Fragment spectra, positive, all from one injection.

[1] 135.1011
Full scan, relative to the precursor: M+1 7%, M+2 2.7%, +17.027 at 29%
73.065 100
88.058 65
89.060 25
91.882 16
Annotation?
Tentatively 2-(2-Ethoxyethoxy)ethanol, CCOCCOCCO or a related isomer (C6H14O3, [M+H]+). Estimated probability 0.52. RT 0.4 min. CE 35.
Assigned peaks: 73.065: C4H9O+ (loss of C2H6O2)
Structure candidates for C6H14O3 [M+H]+, most likely first: 2-(2-Ethoxyethoxy)ethanol, CCOCCOCCO 48%; other 52%

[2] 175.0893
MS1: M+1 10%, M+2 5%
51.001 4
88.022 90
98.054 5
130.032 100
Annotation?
Tentatively N,N-dimethylmorpholine-4-carbothioamide, CN(C)C(=S)N1CCOCC1 (C7H14N2OS, [M+H]+). This scan alone may not settle the call. Estimated probability 0.55. RT 0.4 min. CE 35.
Assigned peaks: 88.022: C3H6NS+ (loss of C4H9NO); 130.032: C5H8NOS+ (loss of C2H7N)
Structure candidates for C7H14N2OS [M+H]+, most likely first: N,N-dimethylmorpholine-4-carbothioamide, CN(C)C(=S)N1CCOCC1 55%; other 45%

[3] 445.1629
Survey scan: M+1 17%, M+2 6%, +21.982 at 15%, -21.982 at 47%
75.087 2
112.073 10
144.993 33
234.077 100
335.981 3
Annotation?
Best ion formula, uncertain: C14H34N2NaO8S2+. Estimated probability 0.69. RT 0.4 min. CE 35.
Assigned peaks: 112.073: C4H11NNaO+

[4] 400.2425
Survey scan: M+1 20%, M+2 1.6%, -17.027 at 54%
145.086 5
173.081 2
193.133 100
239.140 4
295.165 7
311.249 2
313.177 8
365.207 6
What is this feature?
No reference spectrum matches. Tentative formulas, best first: C19H34N3O6+ (86% of fragment height). If right, neutral C19H33N3O6, [M+H]+. Assuming C19H34N3O6+: assigned ions: 365.207 C19H29N2O5+, 313.177 C15H25N2O5+, 295.165 C15H23N2O4+, 193.133 C11H17N2O+, 145.086 C7H13O3+. RT 0.4 min. CE 35.

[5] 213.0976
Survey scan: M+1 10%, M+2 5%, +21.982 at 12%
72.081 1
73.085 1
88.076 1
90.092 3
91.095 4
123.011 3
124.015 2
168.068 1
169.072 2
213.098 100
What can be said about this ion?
The ion is C7H18NO4S+. The selected precursor is its M+1 isotope peak. Estimated probability 0.98. RT 0.3 min. CE 35.

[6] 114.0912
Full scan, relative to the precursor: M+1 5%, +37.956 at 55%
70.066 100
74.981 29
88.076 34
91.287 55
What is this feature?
Likely formula C6H11NO ([M+H]+, ion C6H12NO+). Estimated probability 0.73. RT 0.4 min. CE 35.
Assigned peaks: 70.066: C4H8N+ (loss of C2H4O); 88.076: C4H10NO+ (loss of C2H2)
Structure candidates for C6H11NO [M+H]+, most likely first: 2,4,5-trimethyl-2,5-dihydro-1,3-oxazole, CC1=NC(C)OC1C 26%; other 74%

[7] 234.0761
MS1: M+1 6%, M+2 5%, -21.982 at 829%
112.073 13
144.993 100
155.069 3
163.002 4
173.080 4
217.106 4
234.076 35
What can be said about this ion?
Tentatively C[N+](C)(CCO)CCCS(=O)(=O)[O-] (C7H17NO4S, [M+Na]+). Estimated probability 0.59. RT 0.5 min. CE 35.
Assigned peaks: 112.073: C4H11NNaO+ (loss of C3H6O3S); 144.993: C3H6NaO3S+ (loss of C4H11NO); 234.076: C7H17NNaO4S+ (precursor)
Structure candidates for C7H17NO4S [M+Na]+, most likely first: C[N+](C)(CCO)CCCS(=O)(=O)[O-] 59%; other 41%

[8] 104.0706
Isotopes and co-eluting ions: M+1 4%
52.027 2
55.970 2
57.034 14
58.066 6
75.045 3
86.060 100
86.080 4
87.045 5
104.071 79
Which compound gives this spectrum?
Tentatively 3-aminoisobutanoic acid, CC(CN)C(=O)O or a related isomer (C4H9NO2, [M+H]+). Estimated probability 0.70. RT 0.5 min. CE 35.
Assigned peaks: 57.034: C3H5O+ (loss of CH5NO); 58.066: C3H8N+ (loss of CH2O2); 86.060: C4H8NO+ (loss of H2O); 87.045: C4H7O2+ (loss of NH3); 104.071: C4H10NO2+ (precursor)
Structure candidates for C4H9NO2 [M+H]+, most likely first: 3-aminoisobutanoic acid, CC(CN)C(=O)O 40%; other 60%

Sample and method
Sample origin: Mus musculus
Acquired on: Thermo Q Exactive Orbitrap
Genotype: wild type dam
Material: fetal brain
Time: embryonic day 18
Treatment: 13C-glucose infusion of dam for 3 hours
Health: normal pregnancy (euglycemic)
Run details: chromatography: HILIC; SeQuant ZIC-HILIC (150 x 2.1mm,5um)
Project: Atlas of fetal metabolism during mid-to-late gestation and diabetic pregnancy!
